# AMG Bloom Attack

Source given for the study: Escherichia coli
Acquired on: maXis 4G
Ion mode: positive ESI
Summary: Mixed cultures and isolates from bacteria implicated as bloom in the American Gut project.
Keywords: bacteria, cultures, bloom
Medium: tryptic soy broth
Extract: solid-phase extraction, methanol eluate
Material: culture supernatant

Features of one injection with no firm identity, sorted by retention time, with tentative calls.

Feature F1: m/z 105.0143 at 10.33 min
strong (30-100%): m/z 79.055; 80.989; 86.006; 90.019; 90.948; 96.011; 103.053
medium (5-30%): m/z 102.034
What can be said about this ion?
Not annotated.

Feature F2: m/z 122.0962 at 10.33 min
strong (30-100%): m/z 105.069 [C8H9+]
medium (5-30%): m/z 90.948; 99.947; 103.055; 107.950; 108.958; 113.965; 117.958; 122.098
weak (0-5%): m/z 106.068
Best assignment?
Ion formula C8H12N+; adduct and structure open. Likely class: Benzene and substituted derivatives. This scan alone may not settle the call.

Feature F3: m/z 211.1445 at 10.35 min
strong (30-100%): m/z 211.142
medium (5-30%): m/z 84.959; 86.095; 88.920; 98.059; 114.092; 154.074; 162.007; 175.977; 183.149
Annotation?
[M+H]+ of C11H18N2O2; a weak lead is Cyclo(proline-leucine), CC(C)CC1NC(=O)C2CCCN2C1=O or something close to it.

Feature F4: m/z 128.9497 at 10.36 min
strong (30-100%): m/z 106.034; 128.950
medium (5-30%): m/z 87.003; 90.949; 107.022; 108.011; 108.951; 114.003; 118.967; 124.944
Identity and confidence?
Tentative composition C2H3Cl2O2+. This scan alone may not settle the call. Some main peaks are unassigned, so the spectrum may be mixed.

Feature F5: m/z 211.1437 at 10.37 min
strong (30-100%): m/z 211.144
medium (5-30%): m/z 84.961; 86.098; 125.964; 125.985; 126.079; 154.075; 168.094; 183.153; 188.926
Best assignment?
Tentative composition C11H19N2O2+. This scan alone may not settle the call.

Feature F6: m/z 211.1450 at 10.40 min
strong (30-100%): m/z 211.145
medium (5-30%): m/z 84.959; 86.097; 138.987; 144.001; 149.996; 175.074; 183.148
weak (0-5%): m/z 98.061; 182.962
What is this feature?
Tentative composition C11H19N2O2+.

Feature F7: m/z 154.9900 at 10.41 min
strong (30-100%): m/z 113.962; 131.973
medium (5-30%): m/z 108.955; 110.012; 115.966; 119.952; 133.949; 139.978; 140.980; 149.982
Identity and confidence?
Reads as inorganic or metal-containing ion. This scan alone may not settle the call.

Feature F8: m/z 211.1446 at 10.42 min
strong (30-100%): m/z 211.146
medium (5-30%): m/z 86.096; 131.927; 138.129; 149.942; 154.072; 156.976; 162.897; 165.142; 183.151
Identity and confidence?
[M+H]+ of C11H18N2O2; a weak lead is Cyclo(proline-leucine), CC(C)CC1NC(=O)C2CCCN2C1=O or something close to it.

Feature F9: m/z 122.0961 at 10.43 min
strong (30-100%): m/z 105.069 [C8H9+]; 122.097 [precursor]
medium (5-30%): m/z 79.053 [C6H7+]; 90.946; 99.948; 106.071; 113.964
What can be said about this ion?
Ion formula C8H12N+; adduct and structure open. Likely class: Benzene and substituted derivatives. This scan alone may not settle the call.

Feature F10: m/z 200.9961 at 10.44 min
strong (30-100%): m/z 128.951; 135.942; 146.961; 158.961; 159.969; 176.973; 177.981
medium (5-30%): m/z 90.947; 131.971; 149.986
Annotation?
Reads as inorganic or metal-containing ion.

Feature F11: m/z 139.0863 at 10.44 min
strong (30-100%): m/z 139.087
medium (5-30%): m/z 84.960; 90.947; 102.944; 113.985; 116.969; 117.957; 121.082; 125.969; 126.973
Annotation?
Tentative composition C7H11N2O+. Some main peaks are unassigned, so the spectrum may be mixed.

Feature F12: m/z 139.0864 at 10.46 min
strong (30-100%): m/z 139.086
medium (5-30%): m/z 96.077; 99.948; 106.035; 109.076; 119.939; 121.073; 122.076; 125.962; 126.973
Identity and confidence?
Tentative composition C7H11N2O+.

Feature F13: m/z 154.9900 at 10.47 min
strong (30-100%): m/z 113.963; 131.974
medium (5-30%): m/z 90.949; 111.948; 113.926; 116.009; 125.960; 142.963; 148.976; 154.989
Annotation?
Reads as inorganic or metal-containing ion.

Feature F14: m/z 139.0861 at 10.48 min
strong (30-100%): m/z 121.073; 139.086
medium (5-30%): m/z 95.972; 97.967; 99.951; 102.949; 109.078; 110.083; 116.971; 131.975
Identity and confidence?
Ion formula C7H11N2O+; adduct and structure open. This scan alone may not settle the call.

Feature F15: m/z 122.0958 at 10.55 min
strong (30-100%): m/z 105.069 [C8H9+]
medium (5-30%): m/z 79.056; 99.948; 103.052; 106.073; 113.963; 122.097 [precursor]
What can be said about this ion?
Ion formula C8H12N+; adduct and structure open. This scan alone may not settle the call.

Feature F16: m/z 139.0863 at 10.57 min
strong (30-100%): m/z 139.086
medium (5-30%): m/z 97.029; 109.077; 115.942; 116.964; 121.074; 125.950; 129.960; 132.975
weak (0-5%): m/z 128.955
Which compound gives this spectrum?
Likely formula C7H10N2O ([M+H]+, ion C7H11N2O+).

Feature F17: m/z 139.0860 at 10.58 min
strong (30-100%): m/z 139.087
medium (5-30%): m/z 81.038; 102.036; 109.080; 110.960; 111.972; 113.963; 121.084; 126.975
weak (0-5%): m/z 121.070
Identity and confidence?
Tentative composition C7H11N2O+. This scan alone may not settle the call.

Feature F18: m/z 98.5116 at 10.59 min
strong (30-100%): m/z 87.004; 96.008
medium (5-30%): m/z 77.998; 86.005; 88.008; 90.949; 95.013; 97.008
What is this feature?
No confident match or formula.

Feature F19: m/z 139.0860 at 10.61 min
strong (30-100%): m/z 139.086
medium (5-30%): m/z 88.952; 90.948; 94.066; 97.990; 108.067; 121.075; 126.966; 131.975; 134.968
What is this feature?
Tentative composition C7H11N2O+.

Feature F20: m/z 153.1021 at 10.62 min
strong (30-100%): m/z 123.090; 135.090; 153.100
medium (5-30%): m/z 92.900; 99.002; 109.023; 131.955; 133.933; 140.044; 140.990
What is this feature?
Tentative composition C8H13N2O+.

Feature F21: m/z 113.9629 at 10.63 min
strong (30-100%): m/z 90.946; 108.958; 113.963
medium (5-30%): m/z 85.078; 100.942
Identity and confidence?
Probably not a sample metabolite as such: iron adduct ion, FeC2H4NO+. This scan alone may not settle the call.

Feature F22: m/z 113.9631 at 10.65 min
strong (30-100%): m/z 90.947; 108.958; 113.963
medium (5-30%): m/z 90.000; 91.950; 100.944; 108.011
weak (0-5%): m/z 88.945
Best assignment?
Reads as inorganic or metal-containing ion.

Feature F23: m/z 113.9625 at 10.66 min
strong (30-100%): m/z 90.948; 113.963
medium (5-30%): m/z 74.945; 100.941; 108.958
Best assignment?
Probably not a sample metabolite as such: iron adduct ion, FeC2H4NO+. This scan alone may not settle the call.

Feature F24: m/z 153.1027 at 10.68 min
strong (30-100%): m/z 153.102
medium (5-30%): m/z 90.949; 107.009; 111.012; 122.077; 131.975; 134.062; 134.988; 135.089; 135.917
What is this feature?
Tentative composition C8H13N2O+. This scan alone may not settle the call.

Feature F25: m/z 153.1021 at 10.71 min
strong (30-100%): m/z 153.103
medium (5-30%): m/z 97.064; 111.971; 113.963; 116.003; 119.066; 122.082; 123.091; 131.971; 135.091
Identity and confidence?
Tentative composition C8H13N2O+.

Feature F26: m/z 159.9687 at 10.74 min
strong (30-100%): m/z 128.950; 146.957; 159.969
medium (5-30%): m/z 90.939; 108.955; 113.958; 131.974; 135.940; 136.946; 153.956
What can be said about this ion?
Reads as inorganic or metal-containing ion. This scan alone may not settle the call.

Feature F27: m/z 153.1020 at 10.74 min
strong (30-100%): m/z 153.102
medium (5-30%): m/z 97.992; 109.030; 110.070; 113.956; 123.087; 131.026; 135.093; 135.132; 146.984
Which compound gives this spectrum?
Tentative composition C8H13N2O+.

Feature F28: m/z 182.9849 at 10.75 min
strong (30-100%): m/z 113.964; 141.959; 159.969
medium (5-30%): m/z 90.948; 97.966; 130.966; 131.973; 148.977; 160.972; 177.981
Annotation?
Reads as inorganic or metal-containing ion. This scan alone may not settle the call.

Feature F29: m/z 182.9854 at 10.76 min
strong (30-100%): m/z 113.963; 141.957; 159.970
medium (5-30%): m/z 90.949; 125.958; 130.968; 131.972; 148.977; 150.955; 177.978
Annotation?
Reads as inorganic or metal-containing ion.

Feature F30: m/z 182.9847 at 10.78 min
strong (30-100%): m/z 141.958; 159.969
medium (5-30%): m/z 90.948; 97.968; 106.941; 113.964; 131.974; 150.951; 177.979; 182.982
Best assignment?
Reads as inorganic or metal-containing ion.
